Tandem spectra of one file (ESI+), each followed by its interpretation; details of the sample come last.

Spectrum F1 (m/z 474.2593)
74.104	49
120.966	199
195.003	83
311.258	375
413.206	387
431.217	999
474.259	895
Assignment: Tentatively the lipid LPE 16:1 (C21H42NO7P, [M+Na]+). Confidence 0.51.
Peak formulas, by exact mass: 311.258: C19H35O3+ | 413.206: C19H35NaO6P+ (C2H7NO lost) | 431.217: C19H37NaO7P+ (C2H5N lost) | 474.259: precursor

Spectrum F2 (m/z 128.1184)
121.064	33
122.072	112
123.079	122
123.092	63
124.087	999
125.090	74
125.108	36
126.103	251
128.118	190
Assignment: Best ion formula, uncertain: C6H14N3+. Some main peaks are unassigned, so the spectrum may be mixed.

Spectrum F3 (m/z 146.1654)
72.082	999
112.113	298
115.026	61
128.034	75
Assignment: Likely spermidine, NCCCCNCCCN (C7H19N3, [M+H]+). Likely class: Organonitrogen compounds. Confidence 0.89.
Peak formulas, by exact mass: 72.082: C4H10N+ (piece *CCCCN)
Chance of each structure for C7H19N3 [M+H]+: spermidine, NCCCCNCCCN (0.89) | none of these (0.11)

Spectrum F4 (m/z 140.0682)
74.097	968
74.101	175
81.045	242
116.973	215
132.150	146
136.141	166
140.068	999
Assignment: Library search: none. Formula: undetermined. Small ions: 81.045 C4H5N2+.

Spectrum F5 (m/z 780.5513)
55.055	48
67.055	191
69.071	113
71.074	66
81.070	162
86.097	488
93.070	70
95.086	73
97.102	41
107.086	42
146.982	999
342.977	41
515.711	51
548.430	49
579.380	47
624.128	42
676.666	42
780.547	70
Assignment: Ion C42H80NNaO8P+, likely [M+Na]+ of C42H80NO8P; structure open. Likely class: Glycerophospholipids. Confidence 0.83.
Peak formulas, by exact mass: 55.055: C4H7+ | 67.055: C5H7+ | 69.071: C5H9+ | 81.070: C6H9+ | 86.097: C5H12N+ | 93.070: C7H9+ | 95.086: C7H11+ | 97.102: C7H13+ | 107.086: C8H11+ | 146.982: C2H5NaO4P+ | 548.430: C31H59NNaO5+ | 579.380: C31H57NaO6P+ | 780.547: precursor

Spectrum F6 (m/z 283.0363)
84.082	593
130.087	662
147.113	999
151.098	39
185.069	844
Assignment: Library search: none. Formula: undetermined.

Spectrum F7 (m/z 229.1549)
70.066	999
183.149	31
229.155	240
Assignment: Tentatively Pro-ile, CCC(C)C(NC(=O)C1CCCN1)C(=O)O or a related isomer (C11H20N2O3, [M+H]+). Likely class: Carboxylic acids and derivatives. Confidence 0.53.
Peak formulas, by exact mass: 70.066: C4H8N+ | 229.155: precursor
Chance of each structure for C11H20N2O3 [M+H]+: Pro-ile, CCC(C)C(NC(=O)C1CCCN1)C(=O)O (0.35) | none of these (0.65)

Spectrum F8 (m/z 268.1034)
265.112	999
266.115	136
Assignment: Composition C10H14N5O4+; not identified further. This scan alone may not settle the call. Some main peaks are unassigned, so the spectrum may be mixed.

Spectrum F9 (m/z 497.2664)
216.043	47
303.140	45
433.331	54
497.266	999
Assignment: Composition C28H42KO5+; not identified further. Another ion of the same compound would help confirm this.

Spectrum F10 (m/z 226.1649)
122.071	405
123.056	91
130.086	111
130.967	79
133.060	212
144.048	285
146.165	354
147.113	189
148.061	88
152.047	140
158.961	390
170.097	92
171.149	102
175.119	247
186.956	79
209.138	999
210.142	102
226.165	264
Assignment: Composition C9H24NO5+; not identified further. This scan alone may not settle the call.

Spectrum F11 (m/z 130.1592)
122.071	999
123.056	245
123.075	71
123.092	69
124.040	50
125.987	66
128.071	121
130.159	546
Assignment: Best ion formula, uncertain: C8H20N+.

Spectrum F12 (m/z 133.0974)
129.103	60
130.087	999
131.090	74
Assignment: Composition C5H13N2O2+; not identified further. This scan alone may not settle the call. Some main peaks are unassigned, so the spectrum may be mixed.

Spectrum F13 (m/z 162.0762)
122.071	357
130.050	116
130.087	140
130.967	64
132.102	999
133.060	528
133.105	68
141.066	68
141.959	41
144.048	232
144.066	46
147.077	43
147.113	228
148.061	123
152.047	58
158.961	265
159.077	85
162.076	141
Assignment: Best ion formula, uncertain: C6H12NO4+. Some main peaks are unassigned, so the spectrum may be mixed.

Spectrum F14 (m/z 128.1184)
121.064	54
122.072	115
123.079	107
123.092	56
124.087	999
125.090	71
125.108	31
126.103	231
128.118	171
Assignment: Best ion formula, uncertain: C6H14N3+. Some main peaks are unassigned, so the spectrum may be mixed.

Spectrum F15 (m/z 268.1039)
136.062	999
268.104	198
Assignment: Ion C10H14N5O4+, likely [M+H]+ of C10H13N5O4; structure open. Confidence 0.80.
Peak formulas, by exact mass: 136.062: C5H6N5+ | 268.104: precursor
Chance of each structure for C10H13N5O4 [M+H]+: Adenosine, Nc1ncnc2c1ncn2C1OC(CO)C(O)C1O (0.32) | 2-(6-aminopurin-9-yl)-5-methoxyoxolane-3,4-diol, COC1OC(n2cnc3c(N)ncnc32)C(O)C1O (0.04) | 2-(hydroxymethyl)-5-(2-imino-1H-purin-9-yl)oxolane-3,4-diol, N=c1nc2c(c[nH]1)ncn2C1OC(CO)C(O)C1O (0.03) | none of these (0.61)

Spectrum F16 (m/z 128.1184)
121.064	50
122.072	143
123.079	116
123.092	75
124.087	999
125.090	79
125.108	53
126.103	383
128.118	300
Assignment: Best ion formula, uncertain: C6H14N3+. Some main peaks are unassigned, so the spectrum may be mixed.

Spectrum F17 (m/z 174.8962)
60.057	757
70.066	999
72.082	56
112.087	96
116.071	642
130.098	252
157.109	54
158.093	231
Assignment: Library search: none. Formula: undetermined.

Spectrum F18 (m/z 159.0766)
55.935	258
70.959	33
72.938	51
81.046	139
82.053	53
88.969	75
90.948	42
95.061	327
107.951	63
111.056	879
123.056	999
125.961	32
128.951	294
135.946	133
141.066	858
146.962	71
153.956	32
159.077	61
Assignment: Likely 1-(1H-imidazol-4-yl)propane-1,2,3-triol, OCC(O)C(O)c1c[nH]cn1 (C6H10N2O3, [M+H]+). Likely class: Azoles. Confidence 0.72.
Peak formulas, by exact mass: 81.046: C4H5N2+ (C2H6O3 lost) | 95.061: C5H7N2+ (CH2O2 + H2O lost) | 111.056: C5H7N2O+ (CH4O2 lost) | 123.056: C6H7N2O+ (2 H2O lost) | 141.066: C6H9N2O2+ (H2O lost) | 159.077: precursor
Chance of each structure for C6H10N2O3 [M+H]+: 1-(1H-imidazol-4-yl)propane-1,2,3-triol, OCC(O)C(O)c1c[nH]cn1 (0.72) | none of these (0.28)

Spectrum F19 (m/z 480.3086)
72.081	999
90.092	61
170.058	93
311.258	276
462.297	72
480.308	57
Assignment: Ion C23H47NO7P+, likely [M+H]+ of C23H46NO7P; structure open. Likely class: Glycerophospholipids. This scan alone may not settle the call. Confidence 0.87.
Peak formulas, by exact mass: 72.081: C4H10N+ | 90.092: C4H12NO+ | 170.058: C4H13NO4P+ | 480.308: precursor

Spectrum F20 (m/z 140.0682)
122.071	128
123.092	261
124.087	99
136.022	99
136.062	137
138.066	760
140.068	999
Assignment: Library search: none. Formula: undetermined.

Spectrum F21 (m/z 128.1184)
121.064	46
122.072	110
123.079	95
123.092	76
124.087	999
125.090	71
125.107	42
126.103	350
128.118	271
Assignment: Best ion formula, uncertain: C6H14N3+. Some main peaks are unassigned, so the spectrum may be mixed.

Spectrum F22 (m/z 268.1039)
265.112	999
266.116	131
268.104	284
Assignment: Composition C10H14N5O4+; not identified further. This scan alone may not settle the call. Some main peaks are unassigned, so the spectrum may be mixed.
